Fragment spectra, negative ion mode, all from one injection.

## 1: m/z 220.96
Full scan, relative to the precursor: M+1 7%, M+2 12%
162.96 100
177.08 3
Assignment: The ion is C8H5Cl2O3-. The selected precursor is its M+2 isotope peak. RT 23.6 min. CE 35.

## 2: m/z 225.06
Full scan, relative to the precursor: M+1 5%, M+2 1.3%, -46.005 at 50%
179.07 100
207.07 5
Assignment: Tentative composition C7H13O8-. A better scan would help confirm this. RT 23.6 min. CE 35.

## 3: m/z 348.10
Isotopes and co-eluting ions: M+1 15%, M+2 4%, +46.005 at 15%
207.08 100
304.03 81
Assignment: [M-H]- of C16H19N3O4S; a weak lead is Ampicillin, CC1(C)SC2C(NC(=O)C(N)c3ccccc3)C(=O)N2C1C(=O)O or something close to it. A better scan would help confirm this. (p = 0.54). RT 23.5 min. CE 35.
Chance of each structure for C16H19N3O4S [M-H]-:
  Ampicillin, CC1(C)SC2C(NC(=O)C(N)c3ccccc3)C(=O)N2C1C(=O)O (54%)
  Penicillin T, CC1(C)SC2C(NC(=O)Cc3ccc(N)cc3)C(=O)N2C1C(=O)O (3%)
  none of these (43%)

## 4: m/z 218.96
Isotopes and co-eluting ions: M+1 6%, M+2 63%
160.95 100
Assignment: Tentative composition C8H5Cl2O3-. A better scan would help confirm this. RT 23.6 min. CE 35.

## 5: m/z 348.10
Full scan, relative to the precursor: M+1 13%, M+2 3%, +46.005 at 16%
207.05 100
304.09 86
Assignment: [M-H]- of C16H19N3O4S; probably Ampicillin, CC1(C)SC2C(NC(=O)C(N)c3ccccc3)C(=O)N2C1C(=O)O or a near isomer. (p = 0.71). RT 23.6 min. CE 35.
Chance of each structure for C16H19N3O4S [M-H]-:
  Ampicillin, CC1(C)SC2C(NC(=O)C(N)c3ccccc3)C(=O)N2C1C(=O)O (28%)
  Penicillin T, CC1(C)SC2C(NC(=O)Cc3ccc(N)cc3)C(=O)N2C1C(=O)O (4%)
  none of these (68%)

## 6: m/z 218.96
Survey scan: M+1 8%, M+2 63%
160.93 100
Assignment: The ion is C8H5Cl2O3-. A better scan would help confirm this. RT 23.5 min. CE 35.

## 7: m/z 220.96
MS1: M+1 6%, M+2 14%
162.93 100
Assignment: The ion is C8H5Cl2O3-. The selected precursor is its M+2 isotope peak. RT 23.5 min. CE 35.

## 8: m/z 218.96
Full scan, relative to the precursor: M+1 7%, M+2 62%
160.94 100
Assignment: The ion is C8H5Cl2O3-. A better scan would help confirm this. RT 23.6 min. CE 35.

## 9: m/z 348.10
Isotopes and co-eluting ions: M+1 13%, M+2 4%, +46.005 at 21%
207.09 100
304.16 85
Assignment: Tentative composition C16H18N3O4S-. A better scan would help confirm this. RT 23.6 min. CE 35.

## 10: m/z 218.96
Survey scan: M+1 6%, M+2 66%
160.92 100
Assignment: Tentative composition C8H5Cl2O3-. A better scan would help confirm this. RT 23.6 min. CE 35.

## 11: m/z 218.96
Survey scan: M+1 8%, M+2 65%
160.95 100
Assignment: Likely 2,4-Dichlorophenoxyacetic acid, O=C(O)COc1ccc(Cl)cc1Cl (C8H6Cl2O3, [M-H]-). RT 23.5 min. CE 35.

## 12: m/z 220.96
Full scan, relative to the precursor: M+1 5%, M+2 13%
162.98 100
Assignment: Tentative composition C8H5Cl2O3-. The selected precursor is its M+2 isotope peak. RT 23.6 min. CE 35.

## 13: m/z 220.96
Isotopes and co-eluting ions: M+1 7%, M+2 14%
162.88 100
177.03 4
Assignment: The ion is C8H5Cl2O3-. The selected precursor is its M+2 isotope peak. RT 23.5 min. CE 35.

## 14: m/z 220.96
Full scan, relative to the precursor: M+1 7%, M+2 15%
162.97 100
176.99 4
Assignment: Tentative composition C8H5Cl2O3-. The selected precursor is its M+2 isotope peak. RT 23.6 min. CE 35.

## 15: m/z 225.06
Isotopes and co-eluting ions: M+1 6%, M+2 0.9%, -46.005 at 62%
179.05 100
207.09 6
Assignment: Tentative composition C7H13O8-. RT 23.6 min. CE 35.

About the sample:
Listed for the study as a whole: Jatropha curcas, blank sample
Mass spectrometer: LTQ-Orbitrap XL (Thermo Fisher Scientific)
Sample: tissue: fruit; isolate: KDRI2022_SE15_JC0004; organism: Jatropha curcas; dev stage: stage 4
Project: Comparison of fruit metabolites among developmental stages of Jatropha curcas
